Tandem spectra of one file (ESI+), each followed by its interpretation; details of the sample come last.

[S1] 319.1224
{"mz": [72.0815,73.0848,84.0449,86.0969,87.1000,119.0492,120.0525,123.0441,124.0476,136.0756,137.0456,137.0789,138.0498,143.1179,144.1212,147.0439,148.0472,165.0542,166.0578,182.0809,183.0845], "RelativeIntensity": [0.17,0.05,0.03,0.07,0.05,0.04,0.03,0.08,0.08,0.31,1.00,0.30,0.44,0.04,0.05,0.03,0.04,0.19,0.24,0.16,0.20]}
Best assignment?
Small ions: 136.0756 C8H10NO+, 123.0441 C7H7O2+, 86.0969 C5H12N+. Possible markers: 136.0756 (tyrosine immonium). Observed at 2.3 min.

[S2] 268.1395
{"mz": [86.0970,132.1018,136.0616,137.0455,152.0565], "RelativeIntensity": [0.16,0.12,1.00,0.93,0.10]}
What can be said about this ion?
C11H18N5O3+; most likely C11H17N5O3 as [M+H]+. No structure assigned. Observed at 2.3 min.
Peak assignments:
- 86.0970 = C5H12N+
- 132.1018 = C6H14NO2+
- 136.0616 = C5H6N5+
- 137.0455 = C5H5N4O+
- 152.0565 = C5H6N5O+

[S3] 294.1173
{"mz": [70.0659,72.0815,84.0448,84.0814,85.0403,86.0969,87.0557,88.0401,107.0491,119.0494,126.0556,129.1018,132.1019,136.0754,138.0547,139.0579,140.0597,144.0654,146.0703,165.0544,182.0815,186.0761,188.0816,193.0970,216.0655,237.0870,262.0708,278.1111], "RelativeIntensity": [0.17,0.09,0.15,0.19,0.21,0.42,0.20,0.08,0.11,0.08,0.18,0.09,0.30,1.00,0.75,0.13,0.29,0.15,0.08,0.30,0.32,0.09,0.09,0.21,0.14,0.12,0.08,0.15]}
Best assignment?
[M+H]+ of C11H19NO8; probably N-Acetylmuramic Acid, CC(=O)NC1C(O)OC(CO)C(O)C1OC(C)C(=O)O or a near isomer. This scan alone may not settle the call. Observed at 2.3 min.
Candidates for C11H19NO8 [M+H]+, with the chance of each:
- N-Acetylmuramic Acid, CC(=O)NC1C(O)OC(CO)C(O)C1OC(C)C(=O)O, p=52%
- not listed, p=48%
Peak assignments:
- 70.0659 = C4H8N+
- 72.0815 = C4H10N+
- 84.0448 = C4H6NO+
- 84.0814 = C5H10N+
- 86.0969 = C5H12N+
- 88.0401 = C3H6NO2+
- 107.0491 = C7H7O+
- 119.0494 = C8H7O+
- 126.0556 = C6H8NO2+
- 132.1019 = C6H14NO2+
- 136.0754 = C8H10NO+
- 138.0547 = C7H8NO2+
- 144.0654 = C6H10NO3+
- 165.0544 = C9H9O3+
- 182.0815 = C9H12NO3+
- 186.0761 = C8H12NO4+

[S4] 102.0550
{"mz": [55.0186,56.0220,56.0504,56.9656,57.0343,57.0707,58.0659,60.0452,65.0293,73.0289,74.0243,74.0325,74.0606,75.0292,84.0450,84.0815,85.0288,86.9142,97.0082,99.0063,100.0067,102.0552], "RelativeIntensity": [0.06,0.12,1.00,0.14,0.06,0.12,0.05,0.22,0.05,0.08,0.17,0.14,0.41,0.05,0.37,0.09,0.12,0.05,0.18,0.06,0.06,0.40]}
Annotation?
Tentatively Homoserine lactone, NC1CCOC1=O (C4H7NO2, [M+H]+). Observed at 2.3 min.
Candidates, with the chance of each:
- Homoserine lactone, NC1CCOC1=O as [M+H]+, p=65%
- Homoserine, NC(CCO)C(=O)O as [M+H-H2O]+, p=4%
- not listed, p=31%
Peak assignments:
- 55.0186 = C3H3O+ (loss of CH5NO)
- 56.0504 = C3H6N+ (loss of CH2O2)
- 57.0343 = C3H5O+ (loss of CH3NO)
- 58.0659 = C3H8N+ (loss of CO2)
- 60.0452 = C2H6NO+ (loss of C2H2O)
- 73.0289 = C3H5O2+ (loss of CH3N)
- 74.0243 = C2H4NO2+ (loss of C2H4)
- 74.0606 = C3H8NO+ (loss of CO)
- 84.0450 = C4H6NO+ (loss of H2O)
- 85.0288 = C4H5O2+ (loss of NH3)
- 102.0552 = C4H8NO2+ precursor

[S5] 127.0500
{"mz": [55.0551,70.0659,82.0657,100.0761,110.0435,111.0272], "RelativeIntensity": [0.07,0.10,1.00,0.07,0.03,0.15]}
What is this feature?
Tentative composition C5H7N2O2+. The call may need more than this one scan. Much of the strong signal is not assigned to this ion. Observed at 2.3 min.

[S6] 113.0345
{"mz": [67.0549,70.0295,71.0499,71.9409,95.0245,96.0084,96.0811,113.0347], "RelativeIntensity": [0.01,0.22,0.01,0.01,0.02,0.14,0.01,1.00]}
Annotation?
[M+H]+ of C4H4N2O2, probably Uracil, O=c1cc[nH]c(=O)[nH]1. Class: Diazines. Observed at 2.3 min.
Candidates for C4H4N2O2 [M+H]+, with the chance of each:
- Uracil, O=c1cc[nH]c(=O)[nH]1, p=79%
- not listed, p=21%
Peak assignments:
- 70.0295 = C3H4NO+ (loss of HNCO)
- 95.0245 = C4H3N2O+ (loss of H2O)
- 96.0084 = C4H2NO2+ (loss of NH3)
- 113.0347 = C4H5N2O2+ precursor

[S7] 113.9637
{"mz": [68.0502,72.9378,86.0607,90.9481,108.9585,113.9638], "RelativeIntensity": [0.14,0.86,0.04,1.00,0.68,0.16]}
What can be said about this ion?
Likely iron adduct ion: FeC2H4NO+. Observed at 2.4 min.

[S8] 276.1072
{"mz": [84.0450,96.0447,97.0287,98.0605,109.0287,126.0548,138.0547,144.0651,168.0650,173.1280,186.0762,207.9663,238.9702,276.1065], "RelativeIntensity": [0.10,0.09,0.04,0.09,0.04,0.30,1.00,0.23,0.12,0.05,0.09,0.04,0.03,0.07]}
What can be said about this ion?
[M+H-H2O]+ of C11H19NO8; probably N-Acetylmuramic Acid, CC(=O)NC1C(O)OC(CO)C(O)C1OC(C)C(=O)O or a near isomer. Observed at 2.4 min.
Candidates, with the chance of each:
- N-Acetylmuramic Acid, CC(=O)NC1C(O)OC(CO)C(O)C1OC(C)C(=O)O as [M+H-H2O]+, p=46%
- CC(O)=NC1C2OCC(O2)C(O)C1OC(C)C(=O)O as [M+H]+, p=13%
- not listed, p=41%
Peak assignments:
- 84.0450 = C4H6NO+
- 96.0447 = C5H6NO+
- 98.0605 = C5H8NO+
- 109.0287 = C6H5O2+
- 126.0548 = C6H8NO2+
- 138.0547 = C7H8NO2+
- 144.0651 = C6H10NO3+
- 168.0650 = C8H10NO3+
- 186.0762 = C8H12NO4+ (loss of C3H6O3)
- 276.1065 = C11H18NO7+ precursor

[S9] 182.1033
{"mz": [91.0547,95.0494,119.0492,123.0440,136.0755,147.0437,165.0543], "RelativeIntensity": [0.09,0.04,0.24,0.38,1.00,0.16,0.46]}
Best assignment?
Small ions: 123.0440 C7H7O2+. Observed at 2.5 min.

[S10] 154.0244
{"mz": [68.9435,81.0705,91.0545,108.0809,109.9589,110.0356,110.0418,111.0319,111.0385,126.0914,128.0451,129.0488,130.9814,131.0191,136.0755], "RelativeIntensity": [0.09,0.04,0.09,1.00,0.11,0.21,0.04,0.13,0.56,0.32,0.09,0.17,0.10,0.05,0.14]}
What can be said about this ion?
Tentative composition C5H4N3O3+. The call may need more than this one scan. Observed at 2.5 min.

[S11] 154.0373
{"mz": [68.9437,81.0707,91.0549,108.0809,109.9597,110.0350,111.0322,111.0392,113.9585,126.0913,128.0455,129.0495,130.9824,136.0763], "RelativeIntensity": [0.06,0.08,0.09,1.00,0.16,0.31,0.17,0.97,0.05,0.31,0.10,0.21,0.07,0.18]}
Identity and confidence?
Mass differences fit HNCO to 111.0322. Small ions: 110.0350 C4H4N3O+. Observed at 2.5 min.

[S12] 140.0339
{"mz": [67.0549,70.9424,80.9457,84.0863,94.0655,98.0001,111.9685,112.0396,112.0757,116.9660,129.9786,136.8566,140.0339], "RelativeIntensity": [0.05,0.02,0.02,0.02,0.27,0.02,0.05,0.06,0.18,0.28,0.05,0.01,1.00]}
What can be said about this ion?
Tentative composition C6H6NO3+. The call may need more than this one scan. Observed at 2.5 min.

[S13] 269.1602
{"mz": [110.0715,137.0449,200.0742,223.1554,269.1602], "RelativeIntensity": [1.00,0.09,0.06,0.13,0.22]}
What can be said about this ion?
[M+H]+ of C12H20N4O3; probably Histidinyl-Isoleucine, CCC(C)C(NC(=O)C(N)Cc1c[nH]cn1)C(=O)O or a near isomer. Observed at 2.5 min.
Candidates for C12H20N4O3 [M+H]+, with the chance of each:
- Histidinyl-Leucine, CC(C)CC(NC(=O)C(N)Cc1c[nH]cn1)C(=O)O, p=30%
- Histidinyl-Isoleucine, CCC(C)C(NC(=O)C(N)Cc1c[nH]cn1)C(=O)O, p=21%
- not listed, p=49%
Peak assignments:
- 110.0715 = C5H8N3+
- 223.1554 = C11H19N4O+ (loss of CH2O2)
- 269.1602 = C12H21N4O3+ precursor

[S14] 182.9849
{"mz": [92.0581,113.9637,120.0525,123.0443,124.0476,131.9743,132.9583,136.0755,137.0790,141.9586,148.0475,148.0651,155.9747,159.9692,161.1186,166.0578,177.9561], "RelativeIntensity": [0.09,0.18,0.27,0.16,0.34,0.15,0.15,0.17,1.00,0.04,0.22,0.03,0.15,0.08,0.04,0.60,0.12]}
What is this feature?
Reads as inorganic or metal-containing ion. This scan alone may not settle the call. Observed at 2.6 min.

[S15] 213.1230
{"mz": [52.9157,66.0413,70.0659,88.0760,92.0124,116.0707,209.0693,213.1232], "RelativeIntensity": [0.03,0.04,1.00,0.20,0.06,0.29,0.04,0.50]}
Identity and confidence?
[M+H]+ of C10H16N2O3; a weak lead is Pro-Pro, O=C(O)C1CCCN1C(=O)C1CCCN1 or something close to it. Observed at 2.6 min.
Candidates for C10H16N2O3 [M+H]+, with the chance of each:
- Pro-Pro, O=C(O)C1CCCN1C(=O)C1CCCN1, p=56%
- not listed, p=44%
Peak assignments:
- 70.0659 = C4H8N+
- 88.0760 = C4H10NO+
- 116.0707 = C5H10NO2+ (loss of C5H7NO)
- 213.1232 = C10H17N2O3+ precursor

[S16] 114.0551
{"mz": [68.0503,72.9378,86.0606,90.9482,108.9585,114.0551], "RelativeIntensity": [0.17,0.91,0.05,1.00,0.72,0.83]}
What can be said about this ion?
Tentative composition C5H8NO2+. Much of the strong signal is not assigned to this ion. Observed at 2.6 min.

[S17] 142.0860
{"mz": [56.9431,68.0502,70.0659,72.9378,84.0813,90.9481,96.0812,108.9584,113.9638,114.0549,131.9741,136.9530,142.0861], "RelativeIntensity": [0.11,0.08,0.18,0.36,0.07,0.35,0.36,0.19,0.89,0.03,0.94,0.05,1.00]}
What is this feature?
Tentative composition C7H12NO2+. Much of the strong signal is not assigned to this ion. Observed at 2.6 min.

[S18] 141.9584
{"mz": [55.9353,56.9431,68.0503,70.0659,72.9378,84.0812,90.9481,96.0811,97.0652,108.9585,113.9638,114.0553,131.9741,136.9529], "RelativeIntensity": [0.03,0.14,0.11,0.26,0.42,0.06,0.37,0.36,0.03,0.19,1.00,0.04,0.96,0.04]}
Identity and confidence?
Reads as inorganic or metal-containing ion. Observed at 2.6 min.

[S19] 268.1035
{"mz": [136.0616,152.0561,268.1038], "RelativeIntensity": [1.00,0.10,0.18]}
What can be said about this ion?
Tentatively Adenosine, Nc1ncnc2c1ncn2C1OC(CO)C(O)C1O (C10H13N5O4, [M+H]+). Class: Purine nucleosides. Observed at 2.6 min.
Candidates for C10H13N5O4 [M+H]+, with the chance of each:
- Adenosine, Nc1ncnc2c1ncn2C1OC(CO)C(O)C1O, p=67%
- not listed, p=33%
Peak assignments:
- 136.0616 = C5H6N5+
- 152.0561 = C5H6N5O+
- 268.1038 = C10H14N5O4+ precursor

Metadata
Instrument: Q Exactive
Method: iterative inclusion list acquisition
Material: sewage sludge
Title: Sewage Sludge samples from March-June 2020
